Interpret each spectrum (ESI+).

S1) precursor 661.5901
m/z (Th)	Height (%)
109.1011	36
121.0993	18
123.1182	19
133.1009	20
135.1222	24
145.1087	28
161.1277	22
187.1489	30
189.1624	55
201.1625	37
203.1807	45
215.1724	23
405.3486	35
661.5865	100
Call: By mass alone: 123.1182 C9H15+. RT = 8.4 min Collision energy 20.

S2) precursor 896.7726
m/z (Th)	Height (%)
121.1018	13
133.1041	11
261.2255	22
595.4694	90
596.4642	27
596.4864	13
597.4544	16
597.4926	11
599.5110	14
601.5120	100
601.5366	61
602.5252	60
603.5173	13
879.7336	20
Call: The ion is C57H102NO6+. Likely class: Glycerolipids. A better scan would help confirm this. Estimated probability 0.94. RT = 8.1 min Collision energy 20.

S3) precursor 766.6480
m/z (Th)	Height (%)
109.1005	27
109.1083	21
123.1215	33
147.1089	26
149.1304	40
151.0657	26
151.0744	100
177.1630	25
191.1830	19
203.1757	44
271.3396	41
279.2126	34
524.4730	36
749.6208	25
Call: Losses from the precursor: NH3 to 749.6208. Best ion formula, uncertain: C53H84NO2+. This ion alone may not settle the call. Much of the strong signal is not assigned to this ion. RT = 7.9 min Collision energy 20.

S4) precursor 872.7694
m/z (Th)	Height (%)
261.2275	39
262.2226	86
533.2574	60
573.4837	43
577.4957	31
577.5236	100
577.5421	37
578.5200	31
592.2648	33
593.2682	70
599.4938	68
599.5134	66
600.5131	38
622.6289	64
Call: Best ion formula, uncertain: C55H102NO6+. Likely class: Glycerolipids. Estimated probability 0.82. RT = 8.3 min Collision energy 20.

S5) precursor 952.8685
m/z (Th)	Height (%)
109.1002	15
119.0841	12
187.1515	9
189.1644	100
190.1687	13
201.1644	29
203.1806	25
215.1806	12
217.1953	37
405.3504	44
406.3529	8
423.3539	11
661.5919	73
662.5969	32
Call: Best ion formula, uncertain: C62H114NO5+. Estimated probability 0.54. RT = 8.4 min Collision energy 20.
Possible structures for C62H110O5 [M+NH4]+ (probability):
CCCCCCCCCCCCCCCC(=O)OC1CC2(C)C(O)CC3(C)C(=CCC4C5(C)CCC(OC(=O)CCCCCCCCCCCCCCC)C(C)(C)C5CCC43C)C2CC1(C)C 10%
C=C(C)C1CCC2(COC(=O)CCCCCCCCCCCCCCC)CCC3(C)C(CCC4C5(C)CC(O)C(OC(=O)CCCCCCCCCCCCCCC)C(C)(C)C5CCC43C)C12 6%
not listed 84%

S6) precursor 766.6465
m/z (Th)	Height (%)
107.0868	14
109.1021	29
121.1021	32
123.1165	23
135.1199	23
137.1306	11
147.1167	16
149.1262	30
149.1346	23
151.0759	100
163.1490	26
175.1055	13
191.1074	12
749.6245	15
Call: Losses from the precursor: NH3 to 749.6245. Fragment formulas: 749.6245 C53H81O2+, 163.1490 C12H19+, 151.0759 C9H11O2+, 147.1167 C11H15+, 123.1165 C9H15+, 109.1021 C8H13+. Ion C53H84NO2+, likely [M+NH4]+ of C53H80O2; structure open. Estimated probability 0.82. RT = 7.9 min Collision energy 20.
Possible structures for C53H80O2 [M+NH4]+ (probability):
Plastoquinone, CC(C)=CCCC(C)=CCCC(C)=CCCC(C)=CCCC(C)=CCCC(C)=CCCC(C)=CCCC(C)=CCCC(C)=CCC1=CC(=O)C(C)=C(C)C1=O 46%
CC(C)=CCCC(C)=CCCC(C)=CCCC(C)=CCCC(C)=CCCC=C(C)CCC(C)=CCCC(C)=CCCC(C)=CCC1=CC(=O)C(C)=C(C)C1=O 4%
not listed 50%

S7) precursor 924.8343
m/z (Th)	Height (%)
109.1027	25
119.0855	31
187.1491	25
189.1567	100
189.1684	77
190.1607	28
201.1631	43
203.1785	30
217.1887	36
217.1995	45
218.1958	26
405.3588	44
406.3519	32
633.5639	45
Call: By mass alone: 109.1027 C8H13+. RT = 8.0 min Collision energy 20.

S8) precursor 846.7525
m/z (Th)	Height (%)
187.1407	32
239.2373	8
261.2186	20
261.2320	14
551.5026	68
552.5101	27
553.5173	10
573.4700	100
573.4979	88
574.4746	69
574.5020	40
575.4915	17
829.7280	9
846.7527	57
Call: Best ion formula, uncertain: C53H100NO6+. Likely class: Glycerolipids. Estimated probability 0.85. RT = 8.3 min Collision energy 20.

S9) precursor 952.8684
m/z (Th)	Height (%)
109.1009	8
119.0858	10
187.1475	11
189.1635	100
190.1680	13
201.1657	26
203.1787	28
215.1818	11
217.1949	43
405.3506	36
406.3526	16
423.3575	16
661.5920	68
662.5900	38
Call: Best ion formula, uncertain: C62H114NO5+. Estimated probability 0.54. RT = 8.3 min Collision energy 20.
Possible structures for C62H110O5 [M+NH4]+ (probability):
CCCCCCCCCCCCCCCC(=O)OC1CC2(C)C(O)CC3(C)C(=CCC4C5(C)CCC(OC(=O)CCCCCCCCCCCCCCC)C(C)(C)C5CCC43C)C2CC1(C)C 10%
C=C(C)C1CCC2(COC(=O)CCCCCCCCCCCCCCC)CCC3(C)C(CCC4C5(C)CC(O)C(OC(=O)CCCCCCCCCCCCCCC)C(C)(C)C5CCC43C)C12 6%
not listed 84%

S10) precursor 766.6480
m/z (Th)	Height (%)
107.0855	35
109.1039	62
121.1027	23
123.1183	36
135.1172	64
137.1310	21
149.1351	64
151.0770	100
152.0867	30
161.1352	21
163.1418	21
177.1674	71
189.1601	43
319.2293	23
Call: By mass alone: 135.1172 C10H15+, 123.1183 C9H15+. RT = 7.9 min Collision energy 20.

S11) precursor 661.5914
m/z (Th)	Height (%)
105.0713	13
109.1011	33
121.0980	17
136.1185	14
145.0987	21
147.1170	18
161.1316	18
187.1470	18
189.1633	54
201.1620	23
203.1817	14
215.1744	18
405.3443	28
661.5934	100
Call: No confident match or formula. RT = 8.3 min Collision energy 20.

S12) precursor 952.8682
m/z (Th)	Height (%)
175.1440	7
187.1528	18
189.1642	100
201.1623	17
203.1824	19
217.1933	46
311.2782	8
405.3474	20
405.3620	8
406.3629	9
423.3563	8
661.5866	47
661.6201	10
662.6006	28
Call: Best ion formula, uncertain: C62H114NO5+. Estimated probability 0.54. RT = 8.3 min Collision energy 20.
Possible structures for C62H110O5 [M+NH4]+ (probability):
CCCCCCCCCCCCCCCC(=O)OC1CC2(C)C(O)CC3(C)C(=CCC4C5(C)CCC(OC(=O)CCCCCCCCCCCCCCC)C(C)(C)C5CCC43C)C2CC1(C)C 10%
C=C(C)C1CCC2(COC(=O)CCCCCCCCCCCCCCC)CCC3(C)C(CCC4C5(C)CC(O)C(OC(=O)CCCCCCCCCCCCCCC)C(C)(C)C5CCC43C)C12 6%
not listed 84%

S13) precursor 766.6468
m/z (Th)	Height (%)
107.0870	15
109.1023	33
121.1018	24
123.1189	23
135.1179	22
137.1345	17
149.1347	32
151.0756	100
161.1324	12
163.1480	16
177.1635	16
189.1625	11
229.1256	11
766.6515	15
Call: Ion C53H84NO2+, likely [M+NH4]+ of C53H80O2; structure open. Estimated probability 0.84. RT = 7.9 min Collision energy 20.
Possible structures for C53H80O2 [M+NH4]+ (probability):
Plastoquinone, CC(C)=CCCC(C)=CCCC(C)=CCCC(C)=CCCC(C)=CCCC(C)=CCCC(C)=CCCC(C)=CCCC(C)=CCC1=CC(=O)C(C)=C(C)C1=O 46%
CC(C)=CCCC(C)=CCCC(C)=CCCC(C)=CCCC(C)=CCCC=C(C)CCC(C)=CCCC(C)=CCCC(C)=CCC1=CC(=O)C(C)=C(C)C1=O 4%
not listed 50%

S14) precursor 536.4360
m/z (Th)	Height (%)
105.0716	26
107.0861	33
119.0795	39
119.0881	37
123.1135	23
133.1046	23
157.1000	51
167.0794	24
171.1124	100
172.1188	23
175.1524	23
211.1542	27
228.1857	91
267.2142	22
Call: By mass alone: 107.0861 C8H11+. RT = 7.9 min Collision energy 20.

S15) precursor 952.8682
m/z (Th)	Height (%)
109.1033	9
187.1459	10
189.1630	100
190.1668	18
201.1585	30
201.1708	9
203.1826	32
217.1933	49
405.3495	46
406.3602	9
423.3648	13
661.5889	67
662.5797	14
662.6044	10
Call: Best ion formula, uncertain: C62H114NO5+. Estimated probability 0.54. RT = 8.3 min Collision energy 20.
Possible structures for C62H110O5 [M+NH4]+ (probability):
CCCCCCCCCCCCCCCC(=O)OC1CC2(C)C(O)CC3(C)C(=CCC4C5(C)CCC(OC(=O)CCCCCCCCCCCCCCC)C(C)(C)C5CCC43C)C2CC1(C)C 10%
C=C(C)C1CCC2(COC(=O)CCCCCCCCCCCCCCC)CCC3(C)C(CCC4C5(C)CC(O)C(OC(=O)CCCCCCCCCCCCCCC)C(C)(C)C5CCC43C)C12 6%
not listed 84%

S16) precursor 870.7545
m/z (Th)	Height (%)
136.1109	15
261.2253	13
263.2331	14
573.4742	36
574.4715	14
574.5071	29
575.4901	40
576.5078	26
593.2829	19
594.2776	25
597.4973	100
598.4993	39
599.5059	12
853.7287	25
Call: Losses from the precursor: NH3 to 853.7287. Best ion formula, uncertain: C55H100NO6+. Likely class: Glycerolipids. Estimated probability 0.89. RT = 8.0 min Collision energy 20.

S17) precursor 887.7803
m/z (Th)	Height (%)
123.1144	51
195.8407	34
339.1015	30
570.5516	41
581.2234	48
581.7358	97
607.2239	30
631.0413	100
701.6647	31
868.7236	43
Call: The ion is C55H103N2O6+. This ion alone may not settle the call. Much of the strong signal is not assigned to this ion. RT = 8.2 min Collision energy 20.

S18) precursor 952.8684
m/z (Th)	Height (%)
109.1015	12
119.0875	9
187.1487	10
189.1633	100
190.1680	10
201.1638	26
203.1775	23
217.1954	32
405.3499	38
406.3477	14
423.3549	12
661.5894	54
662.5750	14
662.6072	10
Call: Best ion formula, uncertain: C62H114NO5+. Estimated probability 0.54. RT = 8.3 min Collision energy 20.
Possible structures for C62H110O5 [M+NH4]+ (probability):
CCCCCCCCCCCCCCCC(=O)OC1CC2(C)C(O)CC3(C)C(=CCC4C5(C)CCC(OC(=O)CCCCCCCCCCCCCCC)C(C)(C)C5CCC43C)C2CC1(C)C 10%
C=C(C)C1CCC2(COC(=O)CCCCCCCCCCCCCCC)CCC3(C)C(CCC4C5(C)CC(O)C(OC(=O)CCCCCCCCCCCCCCC)C(C)(C)C5CCC43C)C12 6%
not listed 84%

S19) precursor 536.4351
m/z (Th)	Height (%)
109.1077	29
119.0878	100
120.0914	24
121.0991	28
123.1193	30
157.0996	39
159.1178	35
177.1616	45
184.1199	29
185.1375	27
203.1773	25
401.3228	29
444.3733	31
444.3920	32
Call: Unassigned. RT = 7.9 min Collision energy 20.

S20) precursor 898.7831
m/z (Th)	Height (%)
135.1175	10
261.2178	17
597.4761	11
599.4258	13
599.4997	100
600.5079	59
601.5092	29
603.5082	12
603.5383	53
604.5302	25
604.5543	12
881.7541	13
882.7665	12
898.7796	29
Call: Losses from the precursor: NH3 to 881.7541. Main product ions: 603.5383 C39H71O4+, 599.4997 C39H67O4+. Best ion formula, uncertain: C57H104NO6+. Estimated probability 0.88. RT = 8.3 min Collision energy 20.

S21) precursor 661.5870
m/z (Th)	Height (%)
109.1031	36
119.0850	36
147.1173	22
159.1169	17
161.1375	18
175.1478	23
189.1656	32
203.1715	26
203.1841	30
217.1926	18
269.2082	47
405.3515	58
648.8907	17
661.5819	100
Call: By mass alone: 147.1173 C11H15+. RT = 8.3 min Collision energy 20.

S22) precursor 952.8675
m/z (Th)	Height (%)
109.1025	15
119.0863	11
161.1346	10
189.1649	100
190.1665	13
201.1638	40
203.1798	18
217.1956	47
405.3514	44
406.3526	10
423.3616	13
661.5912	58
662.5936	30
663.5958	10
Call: Best ion formula, uncertain: C62H114NO5+. Estimated probability 0.54. RT = 8.3 min Collision energy 20.
Possible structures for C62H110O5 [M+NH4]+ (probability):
CCCCCCCCCCCCCCCC(=O)OC1CC2(C)C(O)CC3(C)C(=CCC4C5(C)CCC(OC(=O)CCCCCCCCCCCCCCC)C(C)(C)C5CCC43C)C2CC1(C)C 10%
C=C(C)C1CCC2(COC(=O)CCCCCCCCCCCCCCC)CCC3(C)C(CCC4C5(C)CC(O)C(OC(=O)CCCCCCCCCCCCCCC)C(C)(C)C5CCC43C)C12 6%
not listed 84%

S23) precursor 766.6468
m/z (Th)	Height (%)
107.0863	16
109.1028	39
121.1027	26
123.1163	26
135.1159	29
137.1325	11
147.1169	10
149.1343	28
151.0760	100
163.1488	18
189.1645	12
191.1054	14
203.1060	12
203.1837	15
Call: Ion C53H84NO2+, likely [M+NH4]+ of C53H80O2; structure open. Estimated probability 0.84. RT = 7.9 min Collision energy 20.
Possible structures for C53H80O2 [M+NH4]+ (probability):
Plastoquinone, CC(C)=CCCC(C)=CCCC(C)=CCCC(C)=CCCC(C)=CCCC(C)=CCCC(C)=CCCC(C)=CCCC(C)=CCC1=CC(=O)C(C)=C(C)C1=O 46%
CC(C)=CCCC(C)=CCCC(C)=CCCC(C)=CCCC(C)=CCCC=C(C)CCC(C)=CCCC(C)=CCCC(C)=CCC1=CC(=O)C(C)=C(C)C1=O 4%
not listed 50%

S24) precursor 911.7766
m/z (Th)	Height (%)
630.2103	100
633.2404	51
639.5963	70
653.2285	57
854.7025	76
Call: The ion is C57H103N2O6+. This ion alone may not settle the call. RT = 7.9 min Collision energy 20.

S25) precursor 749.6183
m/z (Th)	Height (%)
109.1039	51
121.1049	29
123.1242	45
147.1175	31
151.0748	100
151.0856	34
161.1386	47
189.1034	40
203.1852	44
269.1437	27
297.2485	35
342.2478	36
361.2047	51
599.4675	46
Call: Best ion formula, uncertain: C53H81O2+. A better scan would help confirm this. RT = 7.9 min Collision energy 20.

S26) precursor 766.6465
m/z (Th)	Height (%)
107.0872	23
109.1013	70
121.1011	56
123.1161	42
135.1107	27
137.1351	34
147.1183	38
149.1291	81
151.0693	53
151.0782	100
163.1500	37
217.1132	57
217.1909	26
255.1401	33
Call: By mass alone: 163.1500 C12H19+, 107.0872 C8H11+. RT = 7.9 min Collision energy 20.

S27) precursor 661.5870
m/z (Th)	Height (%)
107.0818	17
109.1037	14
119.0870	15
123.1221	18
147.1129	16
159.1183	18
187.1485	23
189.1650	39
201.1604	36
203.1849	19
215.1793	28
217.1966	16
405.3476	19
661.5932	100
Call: Ranked ion formulas (unconfirmed): C41H77N2O4+ (85% of fragment height). RT = 8.3 min Collision energy 20.

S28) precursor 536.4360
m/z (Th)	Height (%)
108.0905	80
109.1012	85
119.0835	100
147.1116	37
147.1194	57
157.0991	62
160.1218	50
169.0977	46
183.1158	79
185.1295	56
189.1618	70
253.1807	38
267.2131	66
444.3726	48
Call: By mass alone: 147.1116 C6H15N2O2+. RT = 7.9 min Collision energy 20.

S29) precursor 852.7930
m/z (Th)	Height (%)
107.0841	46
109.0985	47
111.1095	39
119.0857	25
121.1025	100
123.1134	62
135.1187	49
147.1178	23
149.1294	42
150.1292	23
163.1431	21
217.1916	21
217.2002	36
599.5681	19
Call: By mass alone: 150.1292 C10H16N+. RT = 8.1 min Collision energy 20.

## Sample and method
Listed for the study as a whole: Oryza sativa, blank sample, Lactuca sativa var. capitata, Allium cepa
Instrument: Waters Xevo G2 Q-Tof
This injection: cultivar: Aurum; organism: Cucurbita pepo var. melopepo; growth med: soil (promix and vermiculite); tissue: leaf, stem
Dataset: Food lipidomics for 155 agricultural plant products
